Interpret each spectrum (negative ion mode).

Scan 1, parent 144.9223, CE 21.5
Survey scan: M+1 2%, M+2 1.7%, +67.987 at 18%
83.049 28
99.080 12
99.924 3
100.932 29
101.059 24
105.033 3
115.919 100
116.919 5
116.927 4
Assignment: Reads as inorganic or metal-containing ion. Confidence 0.80. RT 30.5 min.

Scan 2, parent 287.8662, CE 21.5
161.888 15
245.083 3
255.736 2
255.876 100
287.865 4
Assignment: Reads as inorganic or metal-containing ion. A better scan would help confirm this. Confidence 0.78. RT 30.5 min.

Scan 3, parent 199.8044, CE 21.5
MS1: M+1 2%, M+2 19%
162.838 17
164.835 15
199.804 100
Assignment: Reads as inorganic or metal-containing ion. A better scan would help confirm this. Confidence 0.78. RT 30.5 min.

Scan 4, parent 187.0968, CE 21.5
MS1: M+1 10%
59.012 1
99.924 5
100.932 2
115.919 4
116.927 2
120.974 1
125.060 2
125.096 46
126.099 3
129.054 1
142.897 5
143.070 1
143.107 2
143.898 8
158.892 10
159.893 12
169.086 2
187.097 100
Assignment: Reads as inorganic or metal-containing ion. A better scan would help confirm this. Confidence 0.78. RT 30.5 min.

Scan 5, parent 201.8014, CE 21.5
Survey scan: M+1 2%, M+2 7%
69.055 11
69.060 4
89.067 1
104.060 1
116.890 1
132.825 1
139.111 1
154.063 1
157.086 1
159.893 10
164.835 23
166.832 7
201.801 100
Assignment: Reads as inorganic or metal-containing ion. Confidence 0.80. RT 30.5 min.

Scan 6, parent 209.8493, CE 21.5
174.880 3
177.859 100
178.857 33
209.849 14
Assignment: Reads as inorganic or metal-containing ion. Confidence 0.80. RT 30.5 min.

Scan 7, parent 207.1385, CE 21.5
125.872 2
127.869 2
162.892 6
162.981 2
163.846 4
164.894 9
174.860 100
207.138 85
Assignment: Reads as inorganic or metal-containing ion. Confidence 0.80. The spectrum may be mixed. RT 30.5 min.

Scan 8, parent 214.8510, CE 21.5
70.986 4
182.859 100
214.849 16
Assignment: Reads as inorganic or metal-containing ion. A better scan would help confirm this. Confidence 0.78. The spectrum may be mixed. RT 30.5 min.

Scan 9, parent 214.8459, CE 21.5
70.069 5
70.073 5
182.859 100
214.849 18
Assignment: Reads as inorganic or metal-containing ion. A better scan would help confirm this. Confidence 0.78. The spectrum may be mixed. RT 30.5 min.

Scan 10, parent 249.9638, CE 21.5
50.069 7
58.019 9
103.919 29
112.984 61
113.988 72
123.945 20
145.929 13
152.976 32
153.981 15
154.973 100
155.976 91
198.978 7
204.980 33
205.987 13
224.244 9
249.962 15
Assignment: Reads as inorganic or metal-containing ion. Confidence 0.80. The spectrum may be mixed. RT 30.5 min.

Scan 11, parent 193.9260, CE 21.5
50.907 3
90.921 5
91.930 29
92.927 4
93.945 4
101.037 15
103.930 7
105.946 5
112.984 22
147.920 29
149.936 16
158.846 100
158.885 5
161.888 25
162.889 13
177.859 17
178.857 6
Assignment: Reads as inorganic or metal-containing ion. Confidence 0.80. The spectrum may be mixed. RT 30.5 min.

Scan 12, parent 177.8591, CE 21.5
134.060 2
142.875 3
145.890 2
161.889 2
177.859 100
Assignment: Reads as inorganic or metal-containing ion. Confidence 0.80. RT 30.6 min.

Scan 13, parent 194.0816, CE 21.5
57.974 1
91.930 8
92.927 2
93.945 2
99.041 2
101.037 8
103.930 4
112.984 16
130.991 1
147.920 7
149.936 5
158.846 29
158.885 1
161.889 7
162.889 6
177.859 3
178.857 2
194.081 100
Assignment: Reads as inorganic or metal-containing ion. A better scan would help confirm this. Confidence 0.78. The spectrum may be mixed. RT 30.6 min.

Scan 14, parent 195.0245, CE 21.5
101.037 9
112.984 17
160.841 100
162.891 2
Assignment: Reads as inorganic or metal-containing ion. Confidence 0.80. The spectrum may be mixed. RT 30.6 min.

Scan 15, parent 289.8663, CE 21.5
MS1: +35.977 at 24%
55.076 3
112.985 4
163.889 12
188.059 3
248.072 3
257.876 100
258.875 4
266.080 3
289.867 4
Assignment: Reads as inorganic or metal-containing ion. A better scan would help confirm this. Confidence 0.78. RT 30.6 min.

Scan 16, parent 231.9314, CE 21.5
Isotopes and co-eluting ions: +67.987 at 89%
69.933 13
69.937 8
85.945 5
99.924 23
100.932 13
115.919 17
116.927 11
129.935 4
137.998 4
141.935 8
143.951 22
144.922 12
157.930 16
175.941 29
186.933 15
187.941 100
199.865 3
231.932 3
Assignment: Reads as inorganic or metal-containing ion. Confidence 0.80. RT 30.6 min.

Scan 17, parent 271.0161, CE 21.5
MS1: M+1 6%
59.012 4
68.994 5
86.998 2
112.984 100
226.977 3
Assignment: Reads as inorganic or metal-containing ion. Confidence 0.80. RT 30.6 min.

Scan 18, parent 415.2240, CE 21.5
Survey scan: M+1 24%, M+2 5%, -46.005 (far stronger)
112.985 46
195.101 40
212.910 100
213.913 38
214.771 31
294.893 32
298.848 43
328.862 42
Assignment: Best ion formula, uncertain: C23H31N2O5-. A better scan would help confirm this. Some main peaks are unassigned, so the spectrum may be mixed. RT 30.6 min.

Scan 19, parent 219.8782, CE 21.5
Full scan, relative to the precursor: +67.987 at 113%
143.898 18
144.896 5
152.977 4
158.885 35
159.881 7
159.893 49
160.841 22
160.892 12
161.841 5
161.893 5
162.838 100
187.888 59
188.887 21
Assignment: Reads as inorganic or metal-containing ion. Confidence 0.80. RT 30.6 min.

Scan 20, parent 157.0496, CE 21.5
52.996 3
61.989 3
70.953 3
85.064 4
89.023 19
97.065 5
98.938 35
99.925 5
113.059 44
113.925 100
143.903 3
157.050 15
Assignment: Reads as inorganic or metal-containing ion. A better scan would help confirm this. Confidence 0.78. The spectrum may be mixed. RT 30.6 min.

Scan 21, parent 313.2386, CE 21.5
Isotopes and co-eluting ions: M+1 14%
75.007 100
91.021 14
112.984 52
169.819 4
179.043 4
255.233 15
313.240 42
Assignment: Ion C18H33O4-, likely [M-H]- of C18H34O4; structure open. Some main peaks are unassigned, so the spectrum may be mixed. RT 30.6 min.

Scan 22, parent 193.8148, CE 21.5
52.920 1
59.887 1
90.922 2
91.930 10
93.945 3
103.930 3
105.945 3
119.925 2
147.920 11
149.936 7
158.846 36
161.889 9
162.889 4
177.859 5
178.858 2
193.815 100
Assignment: Reads as inorganic or metal-containing ion. Confidence 0.80. The spectrum may be mixed. RT 30.6 min.

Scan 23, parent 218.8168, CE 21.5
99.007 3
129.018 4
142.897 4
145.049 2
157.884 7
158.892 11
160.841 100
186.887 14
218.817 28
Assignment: Reads as inorganic or metal-containing ion. Confidence 0.80. RT 30.6 min.

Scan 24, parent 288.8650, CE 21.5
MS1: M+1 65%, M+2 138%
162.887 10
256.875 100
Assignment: Reads as inorganic or metal-containing ion. A better scan would help confirm this. Confidence 0.78. RT 30.7 min.

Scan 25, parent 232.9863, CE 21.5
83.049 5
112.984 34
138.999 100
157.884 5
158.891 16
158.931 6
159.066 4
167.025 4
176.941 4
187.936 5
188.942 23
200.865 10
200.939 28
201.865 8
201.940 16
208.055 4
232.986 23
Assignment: Reads as inorganic or metal-containing ion. Confidence 0.80. The spectrum may be mixed. RT 30.7 min.

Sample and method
Organism or sample type: Solanum lycopersicum
MS platform: Thermo Q Exactive Plus Orbitrap
Preparation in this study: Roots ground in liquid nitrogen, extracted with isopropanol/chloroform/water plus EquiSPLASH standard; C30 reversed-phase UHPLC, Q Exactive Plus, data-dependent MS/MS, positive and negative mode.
Material: roots
Treatment: hypoxia (48 h waterlogging)
Extract: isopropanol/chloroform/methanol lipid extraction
Method: C30 reversed phase, negative mode
Strain: Moneymaker
Dataset: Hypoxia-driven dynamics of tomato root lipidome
